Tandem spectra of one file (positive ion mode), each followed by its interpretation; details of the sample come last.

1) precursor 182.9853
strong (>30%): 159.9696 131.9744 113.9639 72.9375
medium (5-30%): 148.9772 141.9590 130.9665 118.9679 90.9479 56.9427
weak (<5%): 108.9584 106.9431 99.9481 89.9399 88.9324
Likely inorganic or metal-containing ion. RT = 123 s

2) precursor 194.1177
strong (>30%): 194.1178 [C11H16NO2+ precursor] 135.0442 [C8H7O2+ (C3H9N lost)]
medium (5-30%): 111.9685 58.0657 [C3H8N+]
weak (<5%): 136.0477 130.9893 129.9791 112.9786 107.0491 [C7H7O+ (C4H9NO lost)] 71.9522
[M]+ of C11H16NO2; a weak lead is (4-carboxyphenyl)methyl-trimethylazanium, C[N+](C)(C)Cc1ccc(C(=O)O)cc1 or something close to it. RT = 124 s.
Possible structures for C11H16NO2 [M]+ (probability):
- (4-carboxyphenyl)methyl-trimethylazanium, C[N+](C)(C)Cc1ccc(C(=O)O)cc1, p=0.48
- (3-carboxyphenyl)methyl-trimethylazanium, C[N+](C)(C)Cc1cccc(C(=O)O)c1, p=0.06
- none of these, p=0.46

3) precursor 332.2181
strong (>30%): 173.1286 [C8H17N2O2+]
medium (5-30%): 201.1236 [C9H17N2O3+] 187.1454 129.1019 [C6H13N2O+] 128.1073 [C7H14NO+] 101.0711 [C4H9N2O+] 86.0968 [C5H12N+] 74.0606 [C3H8NO+] 72.0811 [C4H10N+]
weak (<5%): 183.1146 182.0395 174.1322
Likely formula C15H29N3O5 ([M+H]+, ion C15H30N3O5+). Class: Carboxylic acids and derivatives. RT = 125 s.
Possible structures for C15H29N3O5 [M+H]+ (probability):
- Thr-Val-Leu, CC(C)CC(NC(=O)C(NC(=O)C(N)C(C)O)C(C)C)C(=O)O, p=0.21
- Thr-Val-Ile, CCC(C)C(NC(=O)C(NC(=O)C(N)C(C)O)C(C)C)C(=O)O, p=0.09
- none of these, p=0.70

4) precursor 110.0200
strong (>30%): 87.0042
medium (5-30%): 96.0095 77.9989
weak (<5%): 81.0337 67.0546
Likely magnesium adduct ion: MgC2H4N3O+. A better scan would help confirm this. RT = 125 s

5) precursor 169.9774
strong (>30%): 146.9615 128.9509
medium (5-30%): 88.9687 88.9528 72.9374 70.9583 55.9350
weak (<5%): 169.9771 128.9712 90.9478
Likely inorganic or metal-containing ion. RT = 126 s

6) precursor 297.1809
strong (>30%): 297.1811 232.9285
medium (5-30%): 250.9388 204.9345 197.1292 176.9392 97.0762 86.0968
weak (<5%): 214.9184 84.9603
Likely inorganic or metal-containing ion. RT = 127 s

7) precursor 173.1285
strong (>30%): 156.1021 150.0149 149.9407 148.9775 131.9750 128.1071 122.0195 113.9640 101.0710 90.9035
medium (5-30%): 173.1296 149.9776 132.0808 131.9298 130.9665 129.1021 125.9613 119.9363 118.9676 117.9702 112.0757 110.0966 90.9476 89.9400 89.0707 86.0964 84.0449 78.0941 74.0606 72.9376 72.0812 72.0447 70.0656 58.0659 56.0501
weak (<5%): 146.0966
Tentative composition C8H17N2O2+. A better scan would help confirm this. Some main peaks are unassigned, so the spectrum may be mixed. RT = 127 s

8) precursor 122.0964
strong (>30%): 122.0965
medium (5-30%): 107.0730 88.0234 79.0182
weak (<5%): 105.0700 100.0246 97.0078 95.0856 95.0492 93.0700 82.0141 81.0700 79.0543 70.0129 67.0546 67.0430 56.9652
Likely formula C8H11N ([M+H]+, ion C8H12N+). RT = 129 s

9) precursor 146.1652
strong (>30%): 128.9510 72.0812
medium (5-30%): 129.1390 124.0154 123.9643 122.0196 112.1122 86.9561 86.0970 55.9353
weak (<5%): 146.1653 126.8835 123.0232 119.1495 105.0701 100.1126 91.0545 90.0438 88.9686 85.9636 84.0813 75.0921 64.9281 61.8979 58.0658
Likely spermidine, NCCCCNCCCN (C7H19N3, [M+H]+). Some main peaks are unassigned, so the spectrum may be mixed. RT = 129 s

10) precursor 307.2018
strong (>30%): 182.1177 [C10H16NO2+] 122.0965 [C8H12N+]
medium (5-30%): 247.1807 [C15H23N2O+ (C2H4O2 lost)]
weak (<5%): 218.9218 183.1206 164.1070 [C10H14NO+] 126.0911 [C7H12NO+] 86.0966 [C5H12N+] 84.0065
Tentative composition C17H27N2O3+. RT = 130 s

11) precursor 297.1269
strong (>30%): 120.0809 [C8H10N+]
medium (5-30%): 250.9383 232.9287
weak (<5%): 297.1294 [C14H21N2O3S+ precursor] 214.9174 204.9328 203.1177 176.9382 158.9271 150.0583 139.0513 121.0847 84.9598
[M+H]+ of C14H20N2O3S; probably H-Phe-Met-OH, CSCCC(NC(=O)C(N)Cc1ccccc1)C(=O)O or a near isomer. Class: Carboxylic acids and derivatives. RT = 131 s.
Possible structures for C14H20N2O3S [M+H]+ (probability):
- H-Phe-Met-OH, CSCCC(NC(=O)C(N)Cc1ccccc1)C(=O)O, p=0.73
- none of these, p=0.27

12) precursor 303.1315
strong (>30%): 303.1315 [C14H20N2NaO4+ precursor]
medium (5-30%): 203.1393 171.1134 [C8H15N2O2+] 143.1179 [C7H15N2O+] 120.0807 [C8H10N+] 86.0966 [C5H12N+] 72.0811 [C4H10N+]
weak (<5%): 294.2910 205.2526 100.9335
[M+Na]+ of C14H20N2O4; probably Tyrosyl-Valine, CC(C)C(NC(=O)C(N)Cc1ccc(O)cc1)C(=O)O or a near isomer. Class: Carboxylic acids and derivatives. Another ion of the same compound would help confirm this. RT = 134 s

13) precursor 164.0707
strong (>30%): 164.0708 [C9H10NO2+ precursor] 136.0756 [C8H10NO+ (CO lost)]
medium (5-30%): 146.0602 [C9H8NO+ (H2O lost)] 139.9825 119.0862 116.9658 100.0243
weak (<5%): 113.9380 93.0695 [C7H9+ (C2HNO2 lost)]
Tentative composition C9H10NO2+. A better scan would help confirm this. RT = 138 s.
Possible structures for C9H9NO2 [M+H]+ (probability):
- CN1CC2=C(C(=O)CC=C2)C1=O, p=0.13
- O=CNC=Cc1ccc(O)cc1, p=0.11
- 4-(aziridin-1-yl)-5-methylcyclohexa-3,5-diene-1,2-dione, CC1=CC(=O)C(=O)C=C1N1CC1, p=0.05
- N-[(E)-2-(3-hydroxyphenyl)ethenyl]formamide, O=CNC=Cc1cccc(O)c1, p=0.05
- none of these, p=0.66

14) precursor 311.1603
strong (>30%): 311.1601 [C15H23N2O5+ precursor]
medium (5-30%): 211.1079 [C10H15N2O3+] 193.0976 [C10H13N2O2+] 101.0598 [C5H9O2+]
weak (<5%): 293.1476 207.9758 181.1121 157.1408 104.1013 86.0965 [C5H12N+] 84.0811 [C5H10N+] 83.0495 [C5H7O+] 70.0656 [C4H8N+] 65.0924 55.0547 [C4H7+]
Tentative composition C15H23N2O5+. RT = 138 s.
Possible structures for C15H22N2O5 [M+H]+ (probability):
- 5-[[3-(4-carboxybutoxy)-2-pyridinyl]amino]pentanoic acid, O=C(O)CCCCNc1ncccc1OCCCCC(=O)O, p=0.31
- O=C(O)CCCCN(CCCCC(=O)O)c1ncccc1O (in silico), p=0.03
- none of these, p=0.66

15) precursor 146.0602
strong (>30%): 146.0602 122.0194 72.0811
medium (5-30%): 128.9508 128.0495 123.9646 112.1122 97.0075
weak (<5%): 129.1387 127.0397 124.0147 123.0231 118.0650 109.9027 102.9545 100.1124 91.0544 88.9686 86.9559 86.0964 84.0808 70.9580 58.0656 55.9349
Tentative composition C9H8NO+. A better scan would help confirm this. Some main peaks are unassigned, so the spectrum may be mixed. RT = 138 s

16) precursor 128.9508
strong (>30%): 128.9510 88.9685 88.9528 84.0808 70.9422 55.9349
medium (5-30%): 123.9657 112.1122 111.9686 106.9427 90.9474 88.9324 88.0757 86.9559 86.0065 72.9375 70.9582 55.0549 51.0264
Likely inorganic or metal-containing ion. RT = 138 s

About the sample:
Sample origin: Rattus norvegicus
Mass spectrometer: Q Exactive
Preparation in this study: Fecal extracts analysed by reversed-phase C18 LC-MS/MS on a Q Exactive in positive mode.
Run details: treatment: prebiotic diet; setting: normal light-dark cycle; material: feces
Study: ONR Primary - Rat - fecal
